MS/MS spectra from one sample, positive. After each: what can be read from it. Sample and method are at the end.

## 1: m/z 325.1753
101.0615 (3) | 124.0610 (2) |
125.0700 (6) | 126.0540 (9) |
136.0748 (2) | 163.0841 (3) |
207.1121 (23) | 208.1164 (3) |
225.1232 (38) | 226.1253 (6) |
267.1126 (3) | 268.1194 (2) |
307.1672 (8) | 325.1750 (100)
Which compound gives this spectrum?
Likely formula C16H24N2O5 ([M+H]+, ion C16H25N2O5+). This scan alone may not settle the call. Retention 2.7 min.

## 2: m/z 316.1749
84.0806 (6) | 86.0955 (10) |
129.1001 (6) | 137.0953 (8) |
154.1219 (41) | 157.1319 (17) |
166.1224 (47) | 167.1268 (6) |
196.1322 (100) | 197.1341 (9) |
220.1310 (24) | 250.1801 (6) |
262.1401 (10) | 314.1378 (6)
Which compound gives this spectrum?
Neutral losses: C6H10O5 to 154.1219. Likely formula C15H25NO6 ([M+H]+, ion C15H26NO6+). This scan alone may not settle the call. Retention 2.9 min.

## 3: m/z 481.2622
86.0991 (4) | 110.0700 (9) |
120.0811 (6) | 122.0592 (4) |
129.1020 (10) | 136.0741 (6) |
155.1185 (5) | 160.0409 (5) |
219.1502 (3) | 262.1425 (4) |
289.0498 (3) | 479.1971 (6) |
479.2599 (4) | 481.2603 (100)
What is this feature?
Fragments with one fitting formula: 129.1020 C6H13N2O+, 110.0700 C5H8N3+. Retention 3.1 min.

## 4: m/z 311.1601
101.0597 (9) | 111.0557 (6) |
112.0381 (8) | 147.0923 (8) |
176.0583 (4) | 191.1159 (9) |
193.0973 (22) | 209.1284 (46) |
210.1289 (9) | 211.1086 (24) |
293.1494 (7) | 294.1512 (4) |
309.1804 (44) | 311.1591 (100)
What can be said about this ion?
Neutral losses: H2O to 293.1494. Best ion formula, uncertain: C14H20N6NaO+. This ion alone may not settle the call. Retention 2.6 min.

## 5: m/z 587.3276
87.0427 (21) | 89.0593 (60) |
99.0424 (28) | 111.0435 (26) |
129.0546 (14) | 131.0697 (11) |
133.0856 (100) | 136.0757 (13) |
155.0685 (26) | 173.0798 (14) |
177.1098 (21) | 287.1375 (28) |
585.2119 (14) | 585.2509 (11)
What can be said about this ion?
Best ion formula, uncertain: C26H51O14+. This ion alone may not settle the call. Retention 3.3 min.

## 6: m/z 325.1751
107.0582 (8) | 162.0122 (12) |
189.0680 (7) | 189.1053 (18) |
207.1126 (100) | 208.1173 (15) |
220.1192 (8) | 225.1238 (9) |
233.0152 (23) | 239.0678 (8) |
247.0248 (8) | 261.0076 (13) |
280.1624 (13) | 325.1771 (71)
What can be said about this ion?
Candidate ion formulas, none certain: C16H25N2O5+ (score 0.09, explains 38%). Retention 1.7 min.

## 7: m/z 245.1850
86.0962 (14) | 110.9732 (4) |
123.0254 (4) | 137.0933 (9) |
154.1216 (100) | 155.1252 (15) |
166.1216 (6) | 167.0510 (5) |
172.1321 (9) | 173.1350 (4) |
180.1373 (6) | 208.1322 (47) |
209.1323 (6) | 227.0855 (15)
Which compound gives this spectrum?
Neutral losses: C3H9NO2 to 154.1216. Assigned ions: 172.1321 C9H18NO2+, 154.1216 C9H16NO+, 86.0962 C5H12N+. Best ion formula, uncertain: C12H25N2O3+. Likely class: Carboxylic acids and derivatives. Retention 2.5 min.

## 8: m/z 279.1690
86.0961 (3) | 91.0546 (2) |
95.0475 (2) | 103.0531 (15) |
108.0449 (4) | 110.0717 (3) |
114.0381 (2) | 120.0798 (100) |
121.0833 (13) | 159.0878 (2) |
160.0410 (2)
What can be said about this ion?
Fragment formulas: 120.0798 C8H10N+, 103.0531 C8H7+. [M+H]+ of C15H22N2O3; a weak lead is 2-[[(2S)-2-amino-3-phenylpropanoyl]amino]hexanoic acid, CCCCC(NC(=O)C(N)Cc1ccccc1)C(=O)O or something close to it. Likely class: Carboxylic acids and derivatives. Retention 2.6 min.

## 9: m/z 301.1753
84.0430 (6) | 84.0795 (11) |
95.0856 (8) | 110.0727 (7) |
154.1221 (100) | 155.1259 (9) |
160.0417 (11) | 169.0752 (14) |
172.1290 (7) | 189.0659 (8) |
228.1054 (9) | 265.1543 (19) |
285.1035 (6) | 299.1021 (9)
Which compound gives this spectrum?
Neutral losses: 2 H2O to 265.1543. Likely formula C14H24N2O5 ([M+H]+, ion C14H25N2O5+). Likely class: Carboxylic acids and derivatives. This scan alone may not settle the call. Retention 2.6 min.
Possible structures for C14H24N2O5 [M+H]+ (probability): NC(CCC(=O)NCC1(CC(=O)O)CCCCC1)C(=O)O (in silico), p=20%; something else, p=80%

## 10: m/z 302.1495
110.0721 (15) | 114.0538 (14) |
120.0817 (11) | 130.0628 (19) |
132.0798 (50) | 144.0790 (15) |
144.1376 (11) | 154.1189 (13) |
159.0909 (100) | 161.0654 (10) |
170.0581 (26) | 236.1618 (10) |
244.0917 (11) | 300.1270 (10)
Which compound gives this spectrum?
Peaks explained: 159.0909 C10H11N2+, 132.0798 C9H10N+. [M+H]+ of C16H19N3O3; a weak lead is trp-pro, NC(Cc1c[nH]c2ccccc12)C(=O)N1CCCC1C(=O)O or something close to it. Likely class: Carboxylic acids and derivatives. Retention 2.7 min.
Possible structures for C16H19N3O3 [M+H]+ (probability): trp-pro, NC(Cc1c[nH]c2ccccc12)C(=O)N1CCCC1C(=O)O, p=45%; prolyltryptophan, O=C(O)C(Cc1c[nH]c2ccccc12)NC(=O)C1CCCN1, p=5%; NC(Cc1cc2ccccc2[nH]1)C(=O)N1CCCC1C(=O)O, p=3%; something else, p=47%

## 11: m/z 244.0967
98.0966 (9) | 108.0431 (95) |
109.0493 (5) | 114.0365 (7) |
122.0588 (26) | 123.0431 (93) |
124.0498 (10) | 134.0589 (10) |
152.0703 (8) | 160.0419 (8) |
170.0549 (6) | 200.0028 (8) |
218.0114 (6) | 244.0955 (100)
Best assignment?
Peaks explained: 123.0431 C7H7O2+, 122.0588 C7H8NO+, 108.0431 C6H6NO+. Likely formula C14H13NO3 ([M+H]+, ion C14H14NO3+). Retention 0.6 min.

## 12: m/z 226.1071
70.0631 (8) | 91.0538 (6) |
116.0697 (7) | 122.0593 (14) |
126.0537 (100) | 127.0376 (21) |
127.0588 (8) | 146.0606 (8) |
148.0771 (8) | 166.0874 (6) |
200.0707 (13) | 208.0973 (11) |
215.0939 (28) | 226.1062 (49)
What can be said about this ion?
Fragments: 127.0376 C6H7O3+, 126.0537 C6H8NO2+. Likely formula C11H15NO4 ([M+H]+, ion C11H16NO4+). Retention 0.6 min.

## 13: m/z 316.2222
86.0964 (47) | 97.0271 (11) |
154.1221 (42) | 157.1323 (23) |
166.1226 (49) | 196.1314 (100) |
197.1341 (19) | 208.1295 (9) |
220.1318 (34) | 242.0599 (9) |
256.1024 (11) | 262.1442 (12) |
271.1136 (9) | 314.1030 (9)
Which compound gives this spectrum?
Likely formula C15H29N3O4 ([M+H]+, ion C15H30N3O4+). This scan alone may not settle the call. Retention 2.8 min.

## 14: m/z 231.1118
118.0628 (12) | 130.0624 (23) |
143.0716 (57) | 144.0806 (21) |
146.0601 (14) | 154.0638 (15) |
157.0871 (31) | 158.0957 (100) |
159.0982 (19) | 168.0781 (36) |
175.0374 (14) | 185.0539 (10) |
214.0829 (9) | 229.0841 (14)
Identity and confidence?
[M+H]+ of C13H14N2O2, probably Tetrahydroharman-3-carboxylic acid, CC1NC(C(=O)O)Cc2c1[nH]c1ccccc21. Likely class: Harmala alkaloids. This scan alone may not settle the call. Retention 2.3 min.
Possible structures for C13H14N2O2 [M+H]+ (probability): Tetrahydroharman-3-carboxylic acid, CC1NC(C(=O)O)Cc2c1[nH]c1ccccc21, p=80%; something else, p=20%

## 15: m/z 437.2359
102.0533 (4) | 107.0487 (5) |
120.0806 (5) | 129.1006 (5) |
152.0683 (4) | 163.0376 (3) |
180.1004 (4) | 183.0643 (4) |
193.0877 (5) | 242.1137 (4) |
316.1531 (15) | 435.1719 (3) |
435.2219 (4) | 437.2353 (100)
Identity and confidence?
Fragments with one fitting formula: 120.0806 C8H10N+, 107.0487 C7H7O+. Retention 3.0 min.

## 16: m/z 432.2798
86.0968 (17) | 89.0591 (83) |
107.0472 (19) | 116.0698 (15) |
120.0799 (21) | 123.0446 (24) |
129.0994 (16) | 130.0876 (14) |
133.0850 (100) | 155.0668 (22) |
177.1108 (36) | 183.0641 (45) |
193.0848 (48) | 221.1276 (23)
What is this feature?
Fragment formulas: 133.0850 C6H13O3+, 89.0591 C4H9O2+. Best ion formula, uncertain: C18H42NO10+. Retention 3.0 min.

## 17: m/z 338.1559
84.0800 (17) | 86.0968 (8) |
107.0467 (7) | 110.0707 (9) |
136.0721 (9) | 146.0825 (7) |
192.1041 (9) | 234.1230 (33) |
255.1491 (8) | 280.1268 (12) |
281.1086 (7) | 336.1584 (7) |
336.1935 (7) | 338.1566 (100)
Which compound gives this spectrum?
Best ion formula, uncertain: C15H25NNaO6+. This ion alone may not settle the call. Retention 2.6 min.

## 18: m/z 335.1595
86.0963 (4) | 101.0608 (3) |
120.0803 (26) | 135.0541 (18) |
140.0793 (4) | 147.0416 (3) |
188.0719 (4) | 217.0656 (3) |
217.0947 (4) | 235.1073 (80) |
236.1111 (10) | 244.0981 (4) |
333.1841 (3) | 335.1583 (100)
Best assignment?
Fragments: 235.1073 C12H15N2O3+, 217.0947 C12H13N2O2+, 135.0541 C7H7N2O+, 120.0803 C8H10N+, 86.0963 C5H12N+. Best ion formula, uncertain: C17H23N2O5+. Retention 2.7 min.

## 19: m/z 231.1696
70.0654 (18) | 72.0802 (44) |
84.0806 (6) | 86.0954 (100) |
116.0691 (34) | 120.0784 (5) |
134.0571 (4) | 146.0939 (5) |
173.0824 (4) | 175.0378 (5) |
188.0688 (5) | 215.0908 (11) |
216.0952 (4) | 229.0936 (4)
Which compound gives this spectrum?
Assigned ions: 116.0691 C5H10NO2+, 86.0954 C5H12N+, 72.0802 C4H10N+. [M+H]+ of C11H22N2O3; a weak lead is H-Ile-Val-OH, CCC(C)C(N)C(=O)NC(C(=O)O)C(C)C or something close to it. Likely class: Carboxylic acids and derivatives. Retention 0.8 min.
Possible structures for C11H22N2O3 [M+H]+ (probability): H-Ile-Val-OH, CCC(C)C(N)C(=O)NC(C(=O)O)C(C)C, p=11%; Leucylvaline, CC(C)CC(N)C(=O)NC(C(=O)O)C(C)C, p=9%; something else, p=80%

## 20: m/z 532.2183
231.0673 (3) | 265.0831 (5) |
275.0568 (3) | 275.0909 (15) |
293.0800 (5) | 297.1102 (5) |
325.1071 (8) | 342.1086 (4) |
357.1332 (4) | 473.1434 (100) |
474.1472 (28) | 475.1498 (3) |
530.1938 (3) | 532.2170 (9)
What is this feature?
Neutral losses: C3H9N to 473.1434. Candidate ion formulas, none certain: C27H34NO10+ (score 0.28, explains 87%). Retention 2.9 min.

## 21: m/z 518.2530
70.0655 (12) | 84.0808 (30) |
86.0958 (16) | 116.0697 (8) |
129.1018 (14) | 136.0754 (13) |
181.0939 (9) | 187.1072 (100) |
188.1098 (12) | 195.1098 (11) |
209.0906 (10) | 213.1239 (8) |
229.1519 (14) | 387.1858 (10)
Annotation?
Fragments with one fitting formula: 129.1018 C6H13N2O+, 86.0958 C5H12N+, 84.0808 C5H10N+. Retention 2.8 min.

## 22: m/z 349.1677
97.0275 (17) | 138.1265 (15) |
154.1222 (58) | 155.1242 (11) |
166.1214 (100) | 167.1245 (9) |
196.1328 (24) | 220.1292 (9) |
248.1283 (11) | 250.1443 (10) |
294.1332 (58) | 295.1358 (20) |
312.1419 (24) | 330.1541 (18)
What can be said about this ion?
Likely formula C15H25NO8 ([M+H]+, ion C15H26NO8+). The selected precursor is its M+1 isotope peak. Retention 1.0 min.

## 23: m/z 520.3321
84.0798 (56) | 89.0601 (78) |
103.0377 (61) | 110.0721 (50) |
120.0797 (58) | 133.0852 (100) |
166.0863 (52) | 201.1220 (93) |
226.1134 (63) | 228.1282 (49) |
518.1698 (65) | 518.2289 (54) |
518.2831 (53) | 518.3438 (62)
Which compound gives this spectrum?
The ion is C22H50NO12+. This scan alone may not settle the call. Retention 3.2 min.

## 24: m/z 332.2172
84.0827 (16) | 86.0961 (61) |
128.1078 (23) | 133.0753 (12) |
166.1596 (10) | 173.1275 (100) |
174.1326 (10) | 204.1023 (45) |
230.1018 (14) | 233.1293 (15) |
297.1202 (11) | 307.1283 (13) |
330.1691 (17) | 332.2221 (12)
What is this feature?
Fragments: 230.1018 C10H16NO5+, 173.1275 C8H17N2O2+, 86.0961 C5H12N+. Best ion formula, uncertain: C15H30N3O5+. Retention 2.9 min.
Possible structures for C15H29N3O5 [M+H]+ (probability): Ser-Ile-Ile, CCC(C)C(NC(=O)C(NC(=O)C(N)CO)C(C)CC)C(=O)O, p=20%; Ile-Ser-Ile, CCC(C)C(N)C(=O)NC(CO)C(=O)NC(C(=O)O)C(C)CC, p=4%; Ser-Leu-Ile, CCC(C)C(NC(=O)C(CC(C)C)NC(=O)C(N)CO)C(=O)O, p=3%; Ser-Ile-Leu, CCC(C)C(NC(=O)C(N)CO)C(=O)NC(CC(C)C)C(=O)O, p=3%; Ser-Leu-Leu, CC(C)CC(NC(=O)C(CC(C)C)NC(=O)C(N)CO)C(=O)O, p=3%; something else, p=67%

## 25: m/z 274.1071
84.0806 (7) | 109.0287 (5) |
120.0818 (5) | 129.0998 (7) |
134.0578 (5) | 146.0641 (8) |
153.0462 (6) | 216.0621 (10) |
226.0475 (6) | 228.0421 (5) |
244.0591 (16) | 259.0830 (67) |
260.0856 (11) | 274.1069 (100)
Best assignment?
Likely formula C15H15NO4 ([M+H]+, ion C15H16NO4+). Retention 0.7 min.

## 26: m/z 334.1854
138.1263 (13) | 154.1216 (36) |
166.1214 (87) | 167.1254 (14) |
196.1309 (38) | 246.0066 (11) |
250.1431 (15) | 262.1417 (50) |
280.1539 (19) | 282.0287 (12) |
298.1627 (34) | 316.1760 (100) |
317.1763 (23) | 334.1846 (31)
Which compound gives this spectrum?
Neutral losses: 2 H2O to 298.1627, 3 H2O to 280.1539, C6H12O6 to 154.1216. Main product ions: 262.1417 C15H20NO3+, 196.1309 C11H18NO2+, 166.1214 C10H16NO+. Likely formula C15H27NO7 ([M+H]+, ion C15H28NO7+). Retention 1.5 min.

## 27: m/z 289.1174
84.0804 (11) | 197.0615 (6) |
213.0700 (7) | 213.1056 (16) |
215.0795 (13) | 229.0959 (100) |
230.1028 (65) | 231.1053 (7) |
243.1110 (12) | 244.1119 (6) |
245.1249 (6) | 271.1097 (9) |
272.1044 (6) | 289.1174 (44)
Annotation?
Neutral losses: CH2O2 to 243.1110, C2H4O2 to 229.0959. Fragment formulas: 229.0959 C13H13N2O2+, 215.0795 C12H11N2O2+. Likely formula C15H16N2O4 ([M+H]+, ion C15H17N2O4+). Retention 3.1 min.

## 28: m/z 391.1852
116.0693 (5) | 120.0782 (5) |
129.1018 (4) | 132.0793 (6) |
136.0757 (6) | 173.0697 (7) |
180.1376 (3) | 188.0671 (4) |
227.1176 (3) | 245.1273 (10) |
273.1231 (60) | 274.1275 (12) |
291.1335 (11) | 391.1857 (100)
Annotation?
Neutral losses: C6H10O4 to 245.1273. Fragments with one fitting formula: 136.0757 C8H10NO+, 132.0793 C9H10N+, 116.0693 C5H10NO2+. Candidate ion formulas, none certain: C20H27N2O6+ (score 0.50, explains 90%). Retention 2.9 min.

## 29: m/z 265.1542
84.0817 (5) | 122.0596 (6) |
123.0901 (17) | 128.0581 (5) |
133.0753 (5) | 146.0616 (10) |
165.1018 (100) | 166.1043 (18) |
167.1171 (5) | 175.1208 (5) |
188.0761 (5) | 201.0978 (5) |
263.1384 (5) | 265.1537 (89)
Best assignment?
Best ion formula, uncertain: C14H21N2O3+. This spectrum alone may not be enough to confirm it. Retention 0.8 min.

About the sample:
Species: Homo sapiens
Mass spectrometer: maXis
Preparation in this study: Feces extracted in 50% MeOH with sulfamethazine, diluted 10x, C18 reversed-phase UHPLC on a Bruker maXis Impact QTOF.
Study design: Fecal samples from people with HIV who use opioids and methamphetamine were profiled by untargeted metabolomics. Each sample was run with and without a buffer, alongside blanks and standard mixes. The design mainly compares the two preparations.
Treatment: no buffer
Clinical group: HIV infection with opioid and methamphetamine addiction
Extract: 50% methanol
Material: feces
Method: C18 RP-UHPLC, Bruker maXis Impact
Title: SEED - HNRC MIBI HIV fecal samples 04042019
Tags: CMI, SEED, HIV, fecal, Human
